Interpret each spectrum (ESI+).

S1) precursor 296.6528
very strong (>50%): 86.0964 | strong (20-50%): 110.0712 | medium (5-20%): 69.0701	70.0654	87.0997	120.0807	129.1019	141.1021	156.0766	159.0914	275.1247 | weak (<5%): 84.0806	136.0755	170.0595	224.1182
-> By mass alone: 86.0964 C5H12N+, 70.0654 C4H8N+, 69.0701 C5H9+. Often a marker: 86.0964 (leucine or isoleucine immonium); isomers are possible. Observed at 1.1 min.

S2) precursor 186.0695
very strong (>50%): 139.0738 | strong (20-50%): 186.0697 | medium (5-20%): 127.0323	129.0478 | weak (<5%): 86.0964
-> Formula candidates: C7H12N3OS+ (score 0.87, explains 78%). If C7H12N3OS+: fragments: 129.0478 C5H9N2S+, 127.0323 C5H7N2S+, 86.0964 C5H12N+. Observed at 1.1 min.

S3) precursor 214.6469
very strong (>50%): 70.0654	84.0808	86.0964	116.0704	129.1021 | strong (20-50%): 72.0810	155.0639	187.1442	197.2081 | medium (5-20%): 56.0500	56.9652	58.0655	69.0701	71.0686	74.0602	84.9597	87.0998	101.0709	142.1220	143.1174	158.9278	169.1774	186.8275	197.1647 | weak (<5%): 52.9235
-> Unknown. Observed at 1.2 min.

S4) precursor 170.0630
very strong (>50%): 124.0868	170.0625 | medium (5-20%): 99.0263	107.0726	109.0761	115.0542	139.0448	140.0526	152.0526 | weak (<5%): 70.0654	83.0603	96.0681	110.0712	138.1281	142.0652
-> Composition C8H12NOS+; not identified further. Another ion of the same compound would help confirm this. Observed at 0.7 min.

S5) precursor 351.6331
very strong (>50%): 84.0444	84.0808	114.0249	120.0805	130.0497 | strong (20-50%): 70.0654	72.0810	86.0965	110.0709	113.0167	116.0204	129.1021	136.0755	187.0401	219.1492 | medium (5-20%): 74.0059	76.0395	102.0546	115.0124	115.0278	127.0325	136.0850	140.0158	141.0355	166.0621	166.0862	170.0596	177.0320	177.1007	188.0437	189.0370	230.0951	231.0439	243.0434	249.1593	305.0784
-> By mass alone: 136.0755 C8H10NO+, 130.0497 C5H8NO3+, 129.1021 C6H13N2O+, 120.0805 C8H10N+, 110.0709 C5H8N3+, 102.0546 C4H8NO2+, 86.0965 C5H12N+, 84.0808 C5H10N+, 84.0444 C4H6NO+, 76.0395 C2H6NO2+, 72.0810 C4H10N+, 70.0654 C4H8N+. Often a marker: 136.0755 (tyrosine immonium), 120.0805 (phenylalanine immonium), 110.0709 (histidine immonium); isomers are possible. Observed at 0.8 min.

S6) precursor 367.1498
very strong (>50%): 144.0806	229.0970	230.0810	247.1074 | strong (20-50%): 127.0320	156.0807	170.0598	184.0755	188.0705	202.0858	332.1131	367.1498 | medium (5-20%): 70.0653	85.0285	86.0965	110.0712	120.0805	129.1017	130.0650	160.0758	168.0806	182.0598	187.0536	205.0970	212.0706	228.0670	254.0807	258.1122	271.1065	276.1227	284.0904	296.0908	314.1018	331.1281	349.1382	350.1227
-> Neutral losses: NH3 to 350.1227, H2O + NH3 to 332.1131, C6H10O5 to 205.0970. Formula candidates: C17H23N2O7+ (score 0.93, explains 92%). Top candidate: [M+H]+ of C17H22N2O7. If C17H23N2O7+: assigned ions: 350.1227 C17H20NO7+, 349.1382 C17H21N2O6+, 332.1131 C17H18NO6+, 331.1281 C17H19N2O5+, 314.1018 C17H16NO5+, 296.0908 C17H14NO4+, 276.1227 C15H18NO4+, 271.1065 C15H15N2O3+, 258.1122 C15H16NO3+, 254.0807 C15H12NO3+, 247.1074 C13H15N2O3+, 230.0810 C13H12NO3+, 229.0970 C13H13N2O2+, 205.0970 C11H13N2O2+, 202.0858 C12H12NO2+, 188.0705 C11H10NO2+, 184.0755 C12H10NO+, 182.0598 C12H8NO+, 170.0598 C11H8NO+, 168.0806 C12H10N+, 160.0758 C10H10NO+, 156.0807 C11H10N+, 144.0806 C10H10N+, 130.0650 C9H8N+, 129.1017 C6H13N2O+, 120.0805 C8H10N+, 86.0965 C5H12N+, 85.0285 C4H5O2+, 70.0653 C4H8N+. Observed at 0.5 min.

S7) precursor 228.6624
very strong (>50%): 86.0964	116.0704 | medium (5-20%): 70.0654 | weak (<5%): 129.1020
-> No annotation. Observed at 0.9 min.

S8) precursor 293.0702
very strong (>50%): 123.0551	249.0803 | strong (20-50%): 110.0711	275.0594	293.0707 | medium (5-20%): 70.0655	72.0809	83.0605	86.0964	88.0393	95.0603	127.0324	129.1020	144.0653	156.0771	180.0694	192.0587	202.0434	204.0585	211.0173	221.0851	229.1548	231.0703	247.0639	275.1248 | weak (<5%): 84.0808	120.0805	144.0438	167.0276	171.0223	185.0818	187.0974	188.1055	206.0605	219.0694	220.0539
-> Ion C12H13N4O3S+, likely [M+H]+ of C12H12N4O3S; structure open. Estimated probability 0.82. Observed at 0.8 min.
Peak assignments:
70.0655 = C4H8N+
83.0605 = C4H7N2+
88.0393 = C3H6NO2+
95.0603 = C5H7N2+
110.0711 = C5H8N3+
120.0805 = C8H10N+
123.0551 = C6H7N2O+
127.0324 = C5H7N2S+
144.0438 = C9H6NO+
144.0653 = C6H10NO3+
156.0771 = C6H10N3O2+
185.0818 = C10H9N4+
187.0974 = C10H11N4+
192.0587 = C9H10N3S+
202.0434 = C10H8N3S+
204.0585 = C10H10N3S+
211.0173 = C8H7N2O3S+
219.0694 = C10H11N4S+
221.0851 = C10H13N4S+
231.0703 = C11H11N4S+
247.0639 = C11H11N4OS+
249.0803 = C11H13N4OS+
275.0594 = C12H11N4O2S+
293.0707 = C12H13N4O3S+ (precursor)

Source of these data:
Source given for the study: environmental samples
Mass spectrometer: Q Exactive
Method: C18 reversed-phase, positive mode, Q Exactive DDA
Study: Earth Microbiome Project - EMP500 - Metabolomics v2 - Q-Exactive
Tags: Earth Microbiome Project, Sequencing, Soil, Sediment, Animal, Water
